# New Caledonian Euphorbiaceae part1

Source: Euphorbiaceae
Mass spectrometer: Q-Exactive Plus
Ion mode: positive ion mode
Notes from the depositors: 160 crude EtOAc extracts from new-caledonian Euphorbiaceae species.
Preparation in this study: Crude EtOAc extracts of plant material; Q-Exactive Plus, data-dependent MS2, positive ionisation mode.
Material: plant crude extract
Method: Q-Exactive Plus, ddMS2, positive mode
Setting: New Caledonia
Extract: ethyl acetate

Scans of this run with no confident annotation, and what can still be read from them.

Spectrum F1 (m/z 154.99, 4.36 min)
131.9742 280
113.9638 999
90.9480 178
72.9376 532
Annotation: Likely inorganic or metal-containing ion.

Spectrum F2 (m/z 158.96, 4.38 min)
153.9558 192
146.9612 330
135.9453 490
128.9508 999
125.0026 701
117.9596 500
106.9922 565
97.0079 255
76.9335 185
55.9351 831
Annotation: Likely inorganic or metal-containing ion.

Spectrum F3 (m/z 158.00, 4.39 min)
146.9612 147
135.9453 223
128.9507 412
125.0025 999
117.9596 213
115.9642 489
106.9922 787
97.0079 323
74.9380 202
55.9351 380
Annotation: Likely inorganic or metal-containing ion.

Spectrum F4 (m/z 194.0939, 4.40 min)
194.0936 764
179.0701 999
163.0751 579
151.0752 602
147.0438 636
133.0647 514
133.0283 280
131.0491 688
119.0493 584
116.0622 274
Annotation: Reads as calcium adduct ion (CaC5H18N2O3+).

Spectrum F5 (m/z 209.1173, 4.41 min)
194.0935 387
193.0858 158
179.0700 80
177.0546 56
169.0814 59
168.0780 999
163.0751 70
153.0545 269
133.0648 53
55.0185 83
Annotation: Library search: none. Formula: undetermined. Small ions: 55.0185 C3H3O+.

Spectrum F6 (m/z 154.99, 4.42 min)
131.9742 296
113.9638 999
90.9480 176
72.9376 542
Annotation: Likely inorganic or metal-containing ion.

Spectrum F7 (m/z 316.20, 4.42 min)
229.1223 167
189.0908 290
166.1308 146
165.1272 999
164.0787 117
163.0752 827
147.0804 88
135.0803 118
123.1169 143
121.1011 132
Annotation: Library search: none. Formula: undetermined. Small ions: 123.1169 C9H15+.

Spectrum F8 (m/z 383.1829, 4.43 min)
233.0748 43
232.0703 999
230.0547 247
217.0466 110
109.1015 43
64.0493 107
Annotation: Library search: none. Formula: undetermined.

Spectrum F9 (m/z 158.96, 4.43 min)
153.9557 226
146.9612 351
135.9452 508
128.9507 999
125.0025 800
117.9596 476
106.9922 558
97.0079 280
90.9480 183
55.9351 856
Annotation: Likely inorganic or metal-containing ion.

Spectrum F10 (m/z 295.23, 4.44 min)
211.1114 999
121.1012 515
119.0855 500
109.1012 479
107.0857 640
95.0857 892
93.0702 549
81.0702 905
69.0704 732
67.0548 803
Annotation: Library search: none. Formula: undetermined. Small ions: 95.0857 C7H11+, 93.0702 C7H9+, 81.0702 C6H9+, 69.0704 C5H9+, 67.0548 C5H7+.

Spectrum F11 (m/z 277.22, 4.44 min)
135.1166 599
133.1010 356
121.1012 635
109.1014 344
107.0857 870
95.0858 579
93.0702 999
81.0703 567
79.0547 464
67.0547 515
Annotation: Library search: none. Formula: undetermined. Small ions: 67.0547 C5H7+.

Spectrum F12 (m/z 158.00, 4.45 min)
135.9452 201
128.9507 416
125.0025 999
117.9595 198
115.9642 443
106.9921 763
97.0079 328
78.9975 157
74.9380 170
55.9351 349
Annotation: Likely inorganic or metal-containing ion.

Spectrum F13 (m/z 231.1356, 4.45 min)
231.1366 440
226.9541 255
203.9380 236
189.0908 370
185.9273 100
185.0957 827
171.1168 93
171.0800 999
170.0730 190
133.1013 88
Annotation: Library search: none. Formula: undetermined.

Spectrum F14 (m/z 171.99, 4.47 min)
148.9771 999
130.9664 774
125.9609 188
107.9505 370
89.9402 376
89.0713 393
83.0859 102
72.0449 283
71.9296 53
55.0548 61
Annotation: Likely inorganic or metal-containing ion.

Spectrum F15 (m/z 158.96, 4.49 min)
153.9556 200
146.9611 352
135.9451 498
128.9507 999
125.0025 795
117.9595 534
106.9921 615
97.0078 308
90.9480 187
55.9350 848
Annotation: Likely inorganic or metal-containing ion.
